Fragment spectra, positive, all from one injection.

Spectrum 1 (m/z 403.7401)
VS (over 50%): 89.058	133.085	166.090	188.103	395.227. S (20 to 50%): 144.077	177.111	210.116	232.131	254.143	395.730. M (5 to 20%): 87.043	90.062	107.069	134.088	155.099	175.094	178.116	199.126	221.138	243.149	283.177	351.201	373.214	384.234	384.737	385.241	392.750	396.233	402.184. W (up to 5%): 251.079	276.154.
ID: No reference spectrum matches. No confident formula. Fragments with one fitting formula: 144.077 C5H10N3O2+, 133.085 C6H13O3+. Eluted at 204 s.

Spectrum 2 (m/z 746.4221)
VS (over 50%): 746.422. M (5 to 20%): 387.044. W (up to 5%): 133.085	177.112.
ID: Best ion formula, uncertain: C32H66NaO17+. The selected precursor is its M+1 isotope peak. Eluted at 202 s.

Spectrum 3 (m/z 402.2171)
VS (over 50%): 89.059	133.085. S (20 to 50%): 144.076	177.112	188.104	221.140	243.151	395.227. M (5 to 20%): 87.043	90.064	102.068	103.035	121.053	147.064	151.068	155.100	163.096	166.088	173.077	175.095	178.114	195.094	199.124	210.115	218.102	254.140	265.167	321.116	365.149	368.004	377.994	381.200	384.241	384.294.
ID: Reads as magnesium adduct ion (MgC12H34N4O9+). (p = 0.68). Eluted at 206 s.

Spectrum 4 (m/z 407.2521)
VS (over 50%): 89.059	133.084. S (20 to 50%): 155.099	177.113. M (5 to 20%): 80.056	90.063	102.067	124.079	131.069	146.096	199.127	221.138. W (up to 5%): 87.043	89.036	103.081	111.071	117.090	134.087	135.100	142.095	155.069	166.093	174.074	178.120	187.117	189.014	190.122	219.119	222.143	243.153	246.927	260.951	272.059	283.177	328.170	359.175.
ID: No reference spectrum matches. No confident formula. Fragments with one fitting formula: 146.096 C10H12N+, 89.059 C4H9O2+. Eluted at 207 s.

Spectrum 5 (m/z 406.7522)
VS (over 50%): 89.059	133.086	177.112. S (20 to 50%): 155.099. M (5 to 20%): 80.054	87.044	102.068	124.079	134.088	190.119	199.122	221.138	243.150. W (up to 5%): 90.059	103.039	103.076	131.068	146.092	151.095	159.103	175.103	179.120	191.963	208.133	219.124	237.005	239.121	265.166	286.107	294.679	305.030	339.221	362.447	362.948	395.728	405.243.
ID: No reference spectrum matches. No confident formula. Fragments with one fitting formula: 133.086 C6H13O3+, 87.044 C4H7O2+. Eluted at 208 s.

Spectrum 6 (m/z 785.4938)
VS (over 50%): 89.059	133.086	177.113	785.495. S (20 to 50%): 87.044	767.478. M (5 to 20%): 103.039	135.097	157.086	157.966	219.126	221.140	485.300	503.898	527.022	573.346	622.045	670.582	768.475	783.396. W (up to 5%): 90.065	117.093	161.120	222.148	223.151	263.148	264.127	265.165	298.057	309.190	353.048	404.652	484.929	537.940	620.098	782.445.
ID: [M+NH4]+ of C34H70O18; best candidate, uncertain: HO-PEG17-OH, OCCOCCOCCOCCOCCOCCOCCOCCOCCOCCOCCOCCOCCOCCOCCOCCOCCO. The selected precursor is its M+1 isotope peak. (p = 0.53). Eluted at 205 s.

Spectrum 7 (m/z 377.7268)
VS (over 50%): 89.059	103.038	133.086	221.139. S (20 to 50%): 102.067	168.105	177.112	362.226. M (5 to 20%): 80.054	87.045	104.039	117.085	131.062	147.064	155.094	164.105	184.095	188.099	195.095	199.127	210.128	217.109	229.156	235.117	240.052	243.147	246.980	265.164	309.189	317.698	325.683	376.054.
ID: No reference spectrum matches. No confident formula. Fragments with one fitting formula: 133.086 C6H13O3+, 103.038 C4H7O3+. Eluted at 203 s.

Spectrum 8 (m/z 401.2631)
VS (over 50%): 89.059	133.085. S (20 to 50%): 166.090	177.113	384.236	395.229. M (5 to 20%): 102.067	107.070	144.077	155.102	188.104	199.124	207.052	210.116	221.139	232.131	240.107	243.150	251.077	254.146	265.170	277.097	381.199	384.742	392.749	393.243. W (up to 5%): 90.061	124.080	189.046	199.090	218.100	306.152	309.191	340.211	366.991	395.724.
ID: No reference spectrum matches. No confident formula. Mass differences fit NH3 to 384.236. Fragments with one fitting formula: 144.077 C5H10N3O2+, 107.070 C4H11O3+, 89.059 C4H9O2+. Eluted at 204 s.

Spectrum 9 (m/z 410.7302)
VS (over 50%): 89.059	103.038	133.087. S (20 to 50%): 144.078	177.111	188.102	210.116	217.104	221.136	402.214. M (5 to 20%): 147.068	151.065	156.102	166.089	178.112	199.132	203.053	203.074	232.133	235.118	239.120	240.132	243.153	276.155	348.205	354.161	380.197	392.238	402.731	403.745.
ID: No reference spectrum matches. No confident formula. Fragments with one fitting formula: 156.102 C8H14NO2+, 103.038 C4H7O3+. Eluted at 206 s.

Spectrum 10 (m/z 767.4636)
VS (over 50%): 89.059 [C4H9O2+ from *CCOCCO]	133.085 [C6H13O3+ from *CCOCCOCCO]	767.465 [precursor]. S (20 to 50%): 177.112 [C8H17O4+ from *CCOCCOCCOCCO]. M (5 to 20%): 87.044 [C4H7O2+]	103.035	117.089	134.096	175.096 [C8H15O4+]	219.123 [C10H19O5+]	221.139 [C10H21O5+ from *CCOCCOCCOCCOCCO]	265.165	353.212	398.243	723.445. W (up to 5%): 90.063	134.023	178.113	242.831	266.175	279.144 [C12H23O7+]	309.187	310.207	338.097	350.040	371.239	407.939	439.746	441.272	511.535	520.126	563.213	575.282	633.750	656.540	743.860.
ID: Likely HO-PEG17-OH, OCCOCCOCCOCCOCCOCCOCCOCCOCCOCCOCCOCCOCCOCCOCCOCCOCCO (C34H70O18, [M+H]+). This scan alone may not settle the call. (p = 0.77). Eluted at 204 s.
Possible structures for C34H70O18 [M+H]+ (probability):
  HO-PEG17-OH, OCCOCCOCCOCCOCCOCCOCCOCCOCCOCCOCCOCCOCCOCCOCCOCCOCCO, p=0.77
  not listed, p=0.23

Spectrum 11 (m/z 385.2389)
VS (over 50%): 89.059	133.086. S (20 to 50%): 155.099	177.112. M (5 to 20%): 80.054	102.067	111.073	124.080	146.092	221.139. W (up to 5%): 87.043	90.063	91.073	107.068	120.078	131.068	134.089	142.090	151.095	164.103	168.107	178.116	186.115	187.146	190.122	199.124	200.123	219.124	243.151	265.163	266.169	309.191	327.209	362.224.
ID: Best ion formula, uncertain: C24H33O4+. May be an in-source fragment. (p = 0.64). Eluted at 204 s.

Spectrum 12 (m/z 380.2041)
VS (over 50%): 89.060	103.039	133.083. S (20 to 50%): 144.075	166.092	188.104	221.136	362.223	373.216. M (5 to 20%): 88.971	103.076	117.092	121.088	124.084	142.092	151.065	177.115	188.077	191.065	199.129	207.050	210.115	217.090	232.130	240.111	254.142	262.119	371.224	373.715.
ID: Reads as magnesium adduct ion (MgC17H30N3O5+). (p = 0.62). Eluted at 203 s.

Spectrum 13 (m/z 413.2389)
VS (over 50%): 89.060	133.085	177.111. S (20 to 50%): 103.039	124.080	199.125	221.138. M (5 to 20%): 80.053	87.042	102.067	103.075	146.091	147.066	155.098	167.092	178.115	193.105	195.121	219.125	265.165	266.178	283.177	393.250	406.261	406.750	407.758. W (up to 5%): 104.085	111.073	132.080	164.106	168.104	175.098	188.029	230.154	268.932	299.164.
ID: Reads as magnesium adduct ion (MgC15H39N3O6S+). (p = 0.61). Eluted at 208 s.

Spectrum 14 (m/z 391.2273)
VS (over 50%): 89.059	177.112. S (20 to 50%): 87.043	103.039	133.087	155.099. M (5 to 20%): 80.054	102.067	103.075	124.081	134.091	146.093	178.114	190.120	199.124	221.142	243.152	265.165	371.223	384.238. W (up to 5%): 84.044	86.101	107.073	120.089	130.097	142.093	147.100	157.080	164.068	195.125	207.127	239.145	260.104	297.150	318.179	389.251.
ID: Reads as magnesium adduct ion (MgC14H36N2O7Na+). (p = 0.58). Eluted at 205 s.

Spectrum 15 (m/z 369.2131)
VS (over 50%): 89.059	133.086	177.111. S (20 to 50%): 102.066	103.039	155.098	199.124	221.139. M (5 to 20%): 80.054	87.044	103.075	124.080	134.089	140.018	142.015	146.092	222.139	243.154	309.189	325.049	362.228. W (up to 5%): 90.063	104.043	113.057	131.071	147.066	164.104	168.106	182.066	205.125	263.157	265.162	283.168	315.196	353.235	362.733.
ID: Reads as magnesium adduct ion (MgC15H36NO5Cl+). (p = 0.52). Eluted at 202 s.

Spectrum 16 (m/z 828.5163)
VS (over 50%): 828.517 [precursor]. S (20 to 50%): 89.059 [C4H9O2+]	133.085 [C6H13O3+]. M (5 to 20%): 177.111 [C8H17O4+]	221.136	811.493. W (up to 5%): 87.043 [C4H7O2+]	88.046	117.091 [C6H13O2+]	134.089	223.148 [C17H19+]	237.080	246.043	256.123	312.095	353.219	407.216	468.873	496.967	513.620	518.528	533.990	571.291	592.872	616.005	621.990	649.214	653.850	679.411 [C30H63O16+ (C6H15NO3 lost)]	699.991	742.512	767.079	779.084	812.487	813.161	813.245.
ID: [M+NH4]+ of C36H74O19; best candidate, uncertain: OCCOCCOCCOCCOCCOCCOCCOCCOCCOCCOCCOCCOCCOCCOCCOCCOCCOCCO. This scan alone may not settle the call. (p = 0.66). Eluted at 207 s.
Possible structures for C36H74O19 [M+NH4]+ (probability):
  OCCOCCOCCOCCOCCOCCOCCOCCOCCOCCOCCOCCOCCOCCOCCOCCOCCOCCO, p=0.66
  not listed, p=0.34

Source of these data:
Source: Homo sapiens
MS platform: maXis
Study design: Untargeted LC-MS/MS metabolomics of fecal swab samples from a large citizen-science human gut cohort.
Material: feces
Extract: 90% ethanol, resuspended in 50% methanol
Clinical group: unhealthy (not otherwise specified)
Dataset: AmericanGut3K dataset
